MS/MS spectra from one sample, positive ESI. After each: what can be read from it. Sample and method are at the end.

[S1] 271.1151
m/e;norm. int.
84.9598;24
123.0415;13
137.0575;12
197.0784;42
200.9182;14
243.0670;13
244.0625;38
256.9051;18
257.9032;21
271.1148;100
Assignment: Ion formula probably C11H20NaO6+. This spectrum alone may not be enough to confirm it. Eluted at 7.3 min.

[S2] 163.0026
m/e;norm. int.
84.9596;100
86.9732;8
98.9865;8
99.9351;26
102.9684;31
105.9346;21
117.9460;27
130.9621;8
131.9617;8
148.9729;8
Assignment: Likely inorganic or metal-containing ion. (p = 0.80). Eluted at 7.3 min.

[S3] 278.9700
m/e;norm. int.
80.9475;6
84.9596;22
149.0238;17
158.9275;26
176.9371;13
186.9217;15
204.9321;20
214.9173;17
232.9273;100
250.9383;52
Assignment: Likely inorganic or metal-containing ion. (p = 0.80). Eluted at 7.3 min.

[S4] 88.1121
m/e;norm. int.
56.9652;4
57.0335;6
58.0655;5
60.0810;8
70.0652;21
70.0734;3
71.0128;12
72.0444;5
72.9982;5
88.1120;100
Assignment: Ion C5H14N+, likely [M+H]+ of C5H13N; structure open. Eluted at 7.4 min.

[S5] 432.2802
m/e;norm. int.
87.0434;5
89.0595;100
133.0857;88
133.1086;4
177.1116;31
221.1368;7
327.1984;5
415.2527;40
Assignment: Likely Nonaethylene glycol, OCCOCCOCCOCCOCCOCCOCCOCCOCCO (C18H38O10, [M+NH4]+). Likely class: Organooxygen compounds. (p = 0.88). Eluted at 7.4 min.
Peak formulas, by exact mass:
- 415.2527 C18H39O10+ loss of NH3
- 177.1116 C8H17O4+ (*CCOCCOCCOCCO)
- 133.0857 C6H13O3+ (*CCOCCOCCO)
- 89.0595 C4H9O2+ (*CCOCCO)
- 87.0434 C4H7O2+
Structure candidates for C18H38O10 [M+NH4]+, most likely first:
- Nonaethylene glycol, OCCOCCOCCOCCOCCOCCOCCOCCOCCO (0.88)
- other (0.12)

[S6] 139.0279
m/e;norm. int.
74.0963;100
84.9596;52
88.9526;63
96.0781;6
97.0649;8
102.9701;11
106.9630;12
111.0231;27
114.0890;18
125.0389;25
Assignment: Formula: undetermined. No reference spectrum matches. Eluted at 7.4 min.

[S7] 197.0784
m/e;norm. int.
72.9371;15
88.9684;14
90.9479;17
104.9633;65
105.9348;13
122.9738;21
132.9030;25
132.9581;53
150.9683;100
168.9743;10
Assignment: Likely inorganic or metal-containing ion. (p = 0.80). Eluted at 7.4 min.

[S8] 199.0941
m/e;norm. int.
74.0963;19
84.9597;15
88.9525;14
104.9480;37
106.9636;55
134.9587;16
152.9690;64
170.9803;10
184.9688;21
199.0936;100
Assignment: Formula: undetermined. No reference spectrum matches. Eluted at 7.4 min.

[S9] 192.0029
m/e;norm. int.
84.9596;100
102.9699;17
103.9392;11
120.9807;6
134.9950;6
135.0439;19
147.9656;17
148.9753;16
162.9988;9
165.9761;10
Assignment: Likely inorganic or metal-containing ion. (p = 0.80). Eluted at 7.4 min.

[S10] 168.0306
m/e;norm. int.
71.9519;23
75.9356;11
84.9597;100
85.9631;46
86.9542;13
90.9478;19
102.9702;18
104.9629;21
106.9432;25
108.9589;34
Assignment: Likely inorganic or metal-containing ion. (p = 0.80). Eluted at 7.4 min.

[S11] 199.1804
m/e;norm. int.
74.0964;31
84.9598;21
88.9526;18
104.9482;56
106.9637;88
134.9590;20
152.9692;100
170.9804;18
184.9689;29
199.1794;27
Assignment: Likely inorganic or metal-containing ion. (p = 0.80). Eluted at 7.4 min.

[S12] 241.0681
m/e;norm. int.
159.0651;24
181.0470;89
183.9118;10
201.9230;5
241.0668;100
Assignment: Likely triacetin, CC(=O)OCC(COC(C)=O)OC(C)=O (C9H14O6, [M+Na]+). Likely class: Glycerolipids. (p = 0.89). Eluted at 7.4 min.
Peak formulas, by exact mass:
- 241.0668 C9H14NaO6+ precursor
- 181.0470 C7H10NaO4+ loss of C2H4O2
- 159.0651 C7H11O4+ loss of C2H3NaO2
Structure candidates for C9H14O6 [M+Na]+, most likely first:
- triacetin, CC(=O)OCC(COC(C)=O)OC(C)=O (0.89)
- other (0.11)

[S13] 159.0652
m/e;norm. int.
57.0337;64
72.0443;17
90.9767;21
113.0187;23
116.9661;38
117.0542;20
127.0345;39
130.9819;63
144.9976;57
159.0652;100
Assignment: Ion formula C7H11O4+; adduct and structure open. A better scan would help confirm this. Eluted at 7.4 min.

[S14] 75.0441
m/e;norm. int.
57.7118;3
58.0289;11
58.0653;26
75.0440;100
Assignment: Ion C3H7O2+, likely [M+H]+ of C3H6O2; structure open. Eluted at 7.4 min.

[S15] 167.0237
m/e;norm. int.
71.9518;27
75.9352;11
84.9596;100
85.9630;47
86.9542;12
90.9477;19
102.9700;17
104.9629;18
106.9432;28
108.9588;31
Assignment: Likely inorganic or metal-containing ion. (p = 0.80). Eluted at 7.4 min.

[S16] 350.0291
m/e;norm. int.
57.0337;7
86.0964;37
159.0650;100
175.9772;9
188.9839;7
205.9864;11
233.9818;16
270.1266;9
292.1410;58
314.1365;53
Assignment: Formula: undetermined. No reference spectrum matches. Eluted at 7.5 min.

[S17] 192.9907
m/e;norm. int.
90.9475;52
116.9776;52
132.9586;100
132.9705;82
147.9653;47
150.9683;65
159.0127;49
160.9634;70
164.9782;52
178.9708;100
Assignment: Likely inorganic or metal-containing ion. (p = 0.80). Eluted at 7.5 min.

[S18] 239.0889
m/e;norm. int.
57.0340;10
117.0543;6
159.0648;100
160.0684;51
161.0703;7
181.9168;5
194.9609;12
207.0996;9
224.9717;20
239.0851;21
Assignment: Ion formula probably C10H16NaO5+. This spectrum alone may not be enough to confirm it. (p = 0.66). Eluted at 7.5 min.
Peak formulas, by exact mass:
- 159.0648 C7H11O4+ loss of C3H5NaO
- 117.0543 C5H9O3+ loss of C5H7NaO2
- 57.0340 C3H5O+ loss of C7H11NaO4

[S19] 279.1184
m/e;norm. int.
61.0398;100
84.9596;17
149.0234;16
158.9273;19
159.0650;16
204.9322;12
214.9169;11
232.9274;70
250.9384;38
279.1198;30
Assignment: Formula: undetermined. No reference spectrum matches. Eluted at 7.5 min.

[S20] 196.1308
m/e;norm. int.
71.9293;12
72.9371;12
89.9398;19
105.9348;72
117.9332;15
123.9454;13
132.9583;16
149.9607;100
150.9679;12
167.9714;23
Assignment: Likely inorganic or metal-containing ion. (p = 0.80). Eluted at 7.5 min.

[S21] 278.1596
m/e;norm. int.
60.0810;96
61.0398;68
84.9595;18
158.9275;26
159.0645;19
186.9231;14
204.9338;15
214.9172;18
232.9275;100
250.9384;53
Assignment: Formula: undetermined. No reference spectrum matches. Eluted at 7.5 min.

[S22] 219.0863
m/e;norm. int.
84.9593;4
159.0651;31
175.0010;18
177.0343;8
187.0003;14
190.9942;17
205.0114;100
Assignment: Ion formula C9H15O6+; adduct and structure open. Much of the strong signal is not assigned to this ion. Eluted at 7.5 min.

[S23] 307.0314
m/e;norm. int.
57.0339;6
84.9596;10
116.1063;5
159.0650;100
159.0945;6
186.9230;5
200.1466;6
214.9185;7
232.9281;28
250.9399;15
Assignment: Formula: undetermined. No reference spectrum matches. Eluted at 7.5 min.

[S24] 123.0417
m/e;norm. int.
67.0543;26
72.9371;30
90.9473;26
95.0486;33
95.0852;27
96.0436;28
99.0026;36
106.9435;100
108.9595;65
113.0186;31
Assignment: Formula: undetermined. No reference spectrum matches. Eluted at 7.5 min.

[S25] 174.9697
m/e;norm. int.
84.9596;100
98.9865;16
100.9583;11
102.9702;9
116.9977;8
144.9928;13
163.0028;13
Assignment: Likely inorganic or metal-containing ion. (p = 0.80). Eluted at 7.5 min.

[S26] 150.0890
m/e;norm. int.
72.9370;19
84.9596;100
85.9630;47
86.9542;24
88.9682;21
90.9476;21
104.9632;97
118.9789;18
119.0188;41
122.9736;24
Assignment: Ion formula probably C7H13NNaO+. This ion alone may not settle the call. Much of the strong signal is not assigned to this ion. Eluted at 7.5 min.

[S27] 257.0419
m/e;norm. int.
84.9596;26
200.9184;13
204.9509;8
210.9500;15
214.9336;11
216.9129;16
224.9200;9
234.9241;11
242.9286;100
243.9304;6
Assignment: Ion formula probably C9H14KO6+. This ion alone may not settle the call. Much of the strong signal is not assigned to this ion. Eluted at 7.5 min.

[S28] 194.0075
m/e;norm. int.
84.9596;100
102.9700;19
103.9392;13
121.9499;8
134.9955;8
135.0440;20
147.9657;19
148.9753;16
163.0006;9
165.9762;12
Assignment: Likely inorganic or metal-containing ion. (p = 0.80). Eluted at 7.5 min.

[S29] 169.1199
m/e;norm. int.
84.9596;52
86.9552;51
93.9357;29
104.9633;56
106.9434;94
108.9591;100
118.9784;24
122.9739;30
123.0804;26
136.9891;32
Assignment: Formula: undetermined. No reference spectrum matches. Eluted at 7.5 min.

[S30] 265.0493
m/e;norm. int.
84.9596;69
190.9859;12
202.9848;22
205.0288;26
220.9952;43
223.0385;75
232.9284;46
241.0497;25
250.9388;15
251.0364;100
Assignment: Losses from the precursor: C2H2O to 223.0385, C2H4O2 to 205.0288. Formula: undetermined. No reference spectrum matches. Eluted at 7.5 min.

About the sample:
Source given for the study: Mus musculus
Mass spectrometer: Q Exactive HF
Study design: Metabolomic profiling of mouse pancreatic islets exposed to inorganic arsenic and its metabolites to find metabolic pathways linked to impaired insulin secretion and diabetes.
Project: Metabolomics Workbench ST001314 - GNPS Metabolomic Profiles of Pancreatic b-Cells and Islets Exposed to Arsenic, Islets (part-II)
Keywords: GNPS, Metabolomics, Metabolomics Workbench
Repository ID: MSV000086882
